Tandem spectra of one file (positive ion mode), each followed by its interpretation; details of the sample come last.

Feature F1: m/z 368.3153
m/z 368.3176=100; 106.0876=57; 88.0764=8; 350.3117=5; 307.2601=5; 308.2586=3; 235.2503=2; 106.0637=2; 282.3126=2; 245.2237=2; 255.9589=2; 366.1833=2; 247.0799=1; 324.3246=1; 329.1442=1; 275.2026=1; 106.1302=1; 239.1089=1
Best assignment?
The ion is C22H42NO3+. This scan alone may not settle the call. Retention time: 382 s.

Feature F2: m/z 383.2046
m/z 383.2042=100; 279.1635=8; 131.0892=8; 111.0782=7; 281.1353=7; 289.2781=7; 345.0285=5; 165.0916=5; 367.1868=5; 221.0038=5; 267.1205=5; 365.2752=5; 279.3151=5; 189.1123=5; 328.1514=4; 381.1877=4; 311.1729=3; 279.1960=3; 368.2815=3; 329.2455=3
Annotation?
Best ion formula, uncertain: C18H32NaO7+. This scan alone may not settle the call. Retention time: 375 s.

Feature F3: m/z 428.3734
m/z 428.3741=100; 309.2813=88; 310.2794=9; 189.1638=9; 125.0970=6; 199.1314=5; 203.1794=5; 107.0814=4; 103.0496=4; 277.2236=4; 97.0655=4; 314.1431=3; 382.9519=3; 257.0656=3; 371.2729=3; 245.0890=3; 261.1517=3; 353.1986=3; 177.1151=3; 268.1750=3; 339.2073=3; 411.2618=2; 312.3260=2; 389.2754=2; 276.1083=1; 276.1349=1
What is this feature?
The ion is C25H50NO4+. This scan alone may not settle the call. Retention time: 368 s.

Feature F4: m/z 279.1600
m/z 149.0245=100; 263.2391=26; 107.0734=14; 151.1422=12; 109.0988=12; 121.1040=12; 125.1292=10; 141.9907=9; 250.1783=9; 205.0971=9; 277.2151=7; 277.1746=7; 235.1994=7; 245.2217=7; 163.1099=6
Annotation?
C16H23O4+; most likely C16H22O4 as [M+H]+. No structure assigned. Retention time: 373 s.

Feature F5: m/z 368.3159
m/z 368.3145=100 "precursor"; 106.0867=57 "C4H12NO2+"; 88.0763=15 "C4H10NO+"; 308.2767=5; 214.0914=4; 325.3136=4; 307.2686=4; 324.3271=4 "C21H42NO+"; 104.0720=4; 275.2008=4; 185.0922=3; 173.0992=3; 352.3196=3; 109.1009=3 "C8H13+"; 277.1425=3; 227.1336=3; 131.0917=2; 287.2569=1; 313.2809=1
What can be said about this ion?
C22H42NO3+; most likely C22H41NO3 as [M+H]+. No structure assigned. This scan alone may not settle the call. Estimated probability 0.84. Retention time: 383 s.

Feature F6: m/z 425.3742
m/z 322.3124=100 "C21H40NO+"; 323.3136=33; 425.3705=32 "precursor"; 324.3220=6; 285.1620=6; 239.1701=5; 201.1453=5; 295.1539=5; 117.0707=5 "C9H9+"; 209.1144=5; 155.0697=5 "C8H11O3+"; 95.0448=4; 387.2536=4; 269.0978=4; 409.3440=4 "C24H45N2O3+"; 383.1465=4; 223.1348=4; 411.1670=3; 227.2096=3; 337.2124=3; 423.3252=3; 131.0861=1
What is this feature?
Tentatively CCCCCCCCC=CCCCCCCCC(=O)NCCC[N+](C)(C)CC(=O)[O-] or a related isomer (C25H48N2O3, [M+H]+). Estimated probability 0.66. Retention time: 361 s.
Possible structures for C25H48N2O3 [M+H]+ (probability): CCCCCCCCC=CCCCCCCCC(=O)NCCC[N+](C)(C)CC(=O)[O-], p=0.66; something else, p=0.34

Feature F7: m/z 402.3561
m/z 402.3586=100 "precursor"; 283.2646=98 "C18H35O2+"; 284.2667=19; 285.2679=5; 239.2344=4; 229.9969=4; 383.2954=4; 369.2435=4; 114.1016=4; 271.1606=3; 384.2122=3; 377.1888=3; 243.0536=3; 219.2103=3; 175.1510=2; 95.0491=2; 156.0814=2; 167.1075=2; 319.2870=2; 286.1852=2; 367.2390=2; 269.0706=2; 356.0187=2; 225.0699=1; 369.3810=1; 242.1687=1
Annotation?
Best ion formula, uncertain: C23H48NO4+. This scan alone may not settle the call. Estimated probability 0.87. Retention time: 362 s.

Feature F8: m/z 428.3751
m/z 309.2793=100 "C20H37O2+"; 428.3727=68 "precursor"; 310.2807=12; 311.2831=6; 161.1350=5; 123.0871=5; 152.0551=5; 412.2885=5; 115.0749=4 "C6H11O2+"; 327.1952=4; 299.1992=4; 223.1702=3; 222.0889=3; 283.1516=3; 403.2867=3; 285.0879=3; 178.1135=3; 425.9994=3; 337.2253=3; 273.1832=3; 305.1411=2; 322.3034=2; 326.3191=2; 203.1766=2; 323.3010=2; 426.1078=1
Best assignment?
The ion is C25H50NO4+. This scan alone may not settle the call. Estimated probability 0.97. Retention time: 368 s.
Possible structures for C25H50NO4 [M]+ (probability): CCCCCCCCC=CCCCCCCCC(=O)OCC[N+](C)(CCO)CCO, p=0.10; CCCCCCCCCCCCCCCC(CC(=O)OCC[N+](C)(C)C)OC(C)=O (in silico), p=0.05; something else, p=0.85

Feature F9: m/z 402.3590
m/z 283.2639=100 "C18H35O2+"; 402.3589=72 "precursor"; 284.2669=19; 121.0459=3; 195.1263=2; 95.0888=2; 285.2681=2; 381.1951=2; 300.1911=2; 383.2651=2; 93.0641=2; 113.0564=2; 284.2297=2; 367.3438=1; 207.0982=1; 284.0871=1; 319.2826=1; 384.3113=1; 386.2200=1
Which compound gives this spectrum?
The ion is C23H48NO4+. This scan alone may not settle the call. Estimated probability 0.92. Retention time: 361 s.

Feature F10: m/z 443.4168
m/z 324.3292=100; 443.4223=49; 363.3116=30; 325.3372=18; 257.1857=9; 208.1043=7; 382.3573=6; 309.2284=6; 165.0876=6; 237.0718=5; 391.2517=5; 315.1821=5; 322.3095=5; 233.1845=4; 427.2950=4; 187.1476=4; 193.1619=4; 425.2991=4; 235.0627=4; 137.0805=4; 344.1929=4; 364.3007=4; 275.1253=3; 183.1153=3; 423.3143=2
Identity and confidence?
Best ion formula, uncertain: C26H55N2O3+. This scan alone may not settle the call. Retention time: 365 s.

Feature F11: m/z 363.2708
m/z 227.1996=100 "C14H27O2+"; 228.2007=29; 301.2334=22; 345.2580=13; 179.1529=8; 173.1316=7 "C13H17+"; 347.2721=7; 320.1561=7; 205.2055=6; 245.1283=6; 131.0888=6; 241.1537=5; 243.1336=5; 302.1623=4; 229.0799=4; 227.8813=3; 201.0449=3
Identity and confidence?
Best ion formula, uncertain: C19H39O6+. This scan alone may not settle the call. Estimated probability 0.72. Retention time: 356 s.
Possible structures for C19H38O6 [M+H]+ (probability): 2-[2-hydroxy-3-(2-hydroxyethoxy)propoxy]ethyl dodecanoate, CCCCCCCCCCCC(=O)OCCOCC(O)COCCO, p=0.15; 2,3-bis(2-hydroxyethoxy)propyl dodecanoate, CCCCCCCCCCCC(=O)OCC(COCCO)OCCO, p=0.05; something else, p=0.80

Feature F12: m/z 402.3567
m/z 283.2635=100 "C18H35O2+"; 402.3569=94 "precursor"; 284.2629=16; 285.2744=4; 113.1316=3; 107.0698=3; 107.0479=3; 320.2914=3; 275.2384=2; 395.1821=2; 136.0059=2; 285.0871=2; 295.2036=2; 397.2125=2; 127.9696=2; 319.2884=2; 243.1744=2; 359.3364=2; 266.1646=1; 321.2859=1
What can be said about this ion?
The ion is C23H48NO4+. This scan alone may not settle the call. Estimated probability 0.92. Retention time: 360 s.

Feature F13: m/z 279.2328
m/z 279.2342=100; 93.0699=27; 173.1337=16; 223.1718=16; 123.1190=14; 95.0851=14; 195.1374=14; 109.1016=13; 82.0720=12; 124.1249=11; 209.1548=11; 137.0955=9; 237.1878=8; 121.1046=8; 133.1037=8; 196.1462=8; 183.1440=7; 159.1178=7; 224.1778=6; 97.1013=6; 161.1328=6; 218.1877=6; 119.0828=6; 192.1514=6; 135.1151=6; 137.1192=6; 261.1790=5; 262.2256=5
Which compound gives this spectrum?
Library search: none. No confident formula. Neutral losses: C4H8 to 223.1718. Low-mass fragments fit 161.1328 C12H17+, 109.1016 C8H13+, 97.1013 C7H13+, 95.0851 C7H11+, 93.0699 C7H9+. Retention time: 357 s.

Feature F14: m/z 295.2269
m/z 277.2173=100 "C18H29O2+"; 99.0808=33 "C6H11O+"; 278.2204=24; 177.1632=16 "C13H21+"; 245.2277=16; 253.0979=16; 133.1034=15; 195.0674=15; 177.1274=13 "C12H17O+"; 125.1301=13; 173.1215=12; 179.1361=12; 189.1068=12; 119.0857=11 "C9H11+"; 125.0923=10; 183.0857=10; 161.1326=9 "C12H17+"; 293.2088=8; 213.1580=8; 223.1683=6 "C14H23O2+"; 259.1972=5
What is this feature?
The ion is C18H31O3+. Estimated probability 0.99. Retention time: 362 s.

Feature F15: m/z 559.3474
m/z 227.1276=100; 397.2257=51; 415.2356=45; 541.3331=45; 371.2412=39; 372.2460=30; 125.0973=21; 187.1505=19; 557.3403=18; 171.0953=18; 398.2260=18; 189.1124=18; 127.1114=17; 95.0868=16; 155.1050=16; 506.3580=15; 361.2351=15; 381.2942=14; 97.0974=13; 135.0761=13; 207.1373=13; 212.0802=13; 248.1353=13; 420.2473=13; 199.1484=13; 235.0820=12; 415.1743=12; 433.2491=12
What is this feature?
Best ion formula, uncertain: C29H51O10+. This scan alone may not settle the call. Retention time: 380 s.

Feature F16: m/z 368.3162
m/z 368.3159=100 "precursor"; 106.0867=30 "C4H12NO2+"; 307.2622=11 "C20H35O2+"; 221.1079=8; 95.0861=7 "C7H11+"; 222.1785=6; 227.0615=5; 261.1306=5; 366.2189=5; 83.0210=5; 127.0711=4; 279.2358=4; 309.1451=4; 88.0731=4; 167.1072=3 "C10H15O2+"; 308.2320=3 "C19H32O3+•"; 263.2341=3; 302.0243=3; 245.0759=3; 335.2492=1
Best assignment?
Probably FA 18:2 amide of diethanolamine, C22H41NO3, as [M+H]+. Estimated probability 0.77. Retention time: 381 s.

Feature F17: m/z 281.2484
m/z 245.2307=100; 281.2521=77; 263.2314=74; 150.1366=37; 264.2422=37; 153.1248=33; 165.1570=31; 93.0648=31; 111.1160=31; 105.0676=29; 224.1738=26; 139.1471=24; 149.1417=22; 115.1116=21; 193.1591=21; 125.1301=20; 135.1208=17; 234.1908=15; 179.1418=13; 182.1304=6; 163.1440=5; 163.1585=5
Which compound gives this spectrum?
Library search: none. No confident formula. Low-mass fragments fit 139.1471 C10H19+, 111.1160 C8H15+. Retention time: 365 s.

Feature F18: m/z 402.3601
m/z 402.3586=100 "precursor"; 283.2648=90 "C18H35O2+"; 284.2664=13; 320.2890=3; 209.1238=2; 300.1605=2; 319.9656=2; 319.1668=2; 326.2664=2; 85.0386=2; 310.3092=2; 241.1702=2; 285.2715=2; 194.1192=2; 269.1124=2; 366.2802=2; 367.2807=2; 282.1439=2; 319.1970=2; 387.2099=1; 321.2876=1; 339.1751=1
What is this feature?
Best ion formula, uncertain: C23H48NO4+. This scan alone may not settle the call. Estimated probability 0.87. Retention time: 362 s.

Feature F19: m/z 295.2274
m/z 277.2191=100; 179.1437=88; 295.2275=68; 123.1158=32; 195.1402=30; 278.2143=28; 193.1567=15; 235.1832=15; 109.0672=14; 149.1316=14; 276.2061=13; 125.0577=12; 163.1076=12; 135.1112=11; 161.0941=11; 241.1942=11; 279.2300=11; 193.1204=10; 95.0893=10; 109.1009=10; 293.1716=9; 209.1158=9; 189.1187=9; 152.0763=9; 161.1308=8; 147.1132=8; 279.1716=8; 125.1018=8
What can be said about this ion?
The ion is C18H31O3+. Retention time: 363 s.

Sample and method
Organism or sample type: Homo sapiens
MS platform: maXis
Preparation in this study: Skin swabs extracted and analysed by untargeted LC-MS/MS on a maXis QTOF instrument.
Material: skin swab
Clinical group: psoriasis
Dataset: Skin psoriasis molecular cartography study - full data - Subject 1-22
